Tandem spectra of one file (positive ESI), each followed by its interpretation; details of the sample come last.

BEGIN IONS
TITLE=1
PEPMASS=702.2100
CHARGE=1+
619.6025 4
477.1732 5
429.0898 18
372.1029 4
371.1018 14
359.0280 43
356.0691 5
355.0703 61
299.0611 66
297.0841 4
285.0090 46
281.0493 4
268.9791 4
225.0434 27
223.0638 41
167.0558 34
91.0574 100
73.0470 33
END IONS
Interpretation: Reads as siloxane background ion. Observed at 9.3 min.

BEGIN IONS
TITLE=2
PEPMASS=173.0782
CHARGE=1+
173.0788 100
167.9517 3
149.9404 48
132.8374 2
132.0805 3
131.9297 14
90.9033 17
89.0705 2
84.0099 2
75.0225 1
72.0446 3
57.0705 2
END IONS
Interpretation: Reads as inorganic or metal-containing ion. Observed at 9.3 min.

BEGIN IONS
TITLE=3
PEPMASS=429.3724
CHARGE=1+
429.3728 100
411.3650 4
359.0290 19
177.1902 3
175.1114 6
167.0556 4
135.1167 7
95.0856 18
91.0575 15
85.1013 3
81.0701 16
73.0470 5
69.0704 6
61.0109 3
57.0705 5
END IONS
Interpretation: Fragments: 135.1167 C10H15+, 95.0856 C7H11+, 81.0701 C6H9+. Likely formula C29H48O2 ([M+H]+, ion C29H49O2+). Observed at 9.3 min.
Chance of each structure for C29H48O2 [M+H]+: CCC(CCC(C)C1CCC2C3C(=O)C=C4CC(O)CCC4(C)C3CCC12C)C(C)C: 0.28; 6alpha-hydroxystigmast-4-en-3-one, CCC(CCC(C)C1CCC2C3CC(O)C4=CC(=O)CCC4(C)C3CCC12C)C(C)C: 0.09; CC(C)C(CCO)CCC(C)C1CCC2C3C(=O)C=C4CCCCC4(C)C3CCC12C: 0.06; CCC(CCC(C)C1CCC2C3C(C=O)=C4CC(O)CCC4(C)C3CCC12C)C(C)C: 0.04; not listed: 0.53

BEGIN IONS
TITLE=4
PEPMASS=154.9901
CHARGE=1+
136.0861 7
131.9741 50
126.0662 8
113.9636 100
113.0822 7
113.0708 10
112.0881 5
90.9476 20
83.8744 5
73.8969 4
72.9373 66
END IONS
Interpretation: Reads as inorganic or metal-containing ion. Observed at 9.3 min.

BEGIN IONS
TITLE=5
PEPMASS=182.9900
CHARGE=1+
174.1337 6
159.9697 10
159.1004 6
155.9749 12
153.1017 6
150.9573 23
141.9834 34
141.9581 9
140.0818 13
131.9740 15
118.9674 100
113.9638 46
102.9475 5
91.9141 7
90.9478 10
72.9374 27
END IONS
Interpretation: Reads as inorganic or metal-containing ion. Observed at 9.2 min.

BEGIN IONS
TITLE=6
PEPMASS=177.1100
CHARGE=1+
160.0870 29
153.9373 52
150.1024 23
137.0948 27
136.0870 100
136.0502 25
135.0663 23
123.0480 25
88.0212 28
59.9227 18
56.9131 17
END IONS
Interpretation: Unknown. Observed at 9.2 min.

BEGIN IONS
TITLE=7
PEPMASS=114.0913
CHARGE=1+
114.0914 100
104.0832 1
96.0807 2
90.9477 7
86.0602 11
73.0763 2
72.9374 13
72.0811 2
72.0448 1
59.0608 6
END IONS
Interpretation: Losses from the precursor: H2O to 96.0807, C2H4 to 86.0602, C2H2O to 72.0811. Fragment formulas: 86.0602 C4H8NO+, 72.0811 C4H10N+. Composition C6H12NO+; not identified further. Observed at 9.3 min.

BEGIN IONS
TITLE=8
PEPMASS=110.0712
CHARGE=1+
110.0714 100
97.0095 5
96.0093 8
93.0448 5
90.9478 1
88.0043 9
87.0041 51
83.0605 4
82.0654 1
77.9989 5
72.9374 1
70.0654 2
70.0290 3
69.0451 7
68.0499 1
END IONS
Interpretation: Likely formula C5H7N3 ([M+H]+, ion C5H8N3+). Observed at 9.1 min.

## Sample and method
Species: Homo sapiens
MS platform: Q Exactive
Material: saliva
Extract: 80% methanol
Time: 12:00 h
Data set: SEED - Saliva Dataset
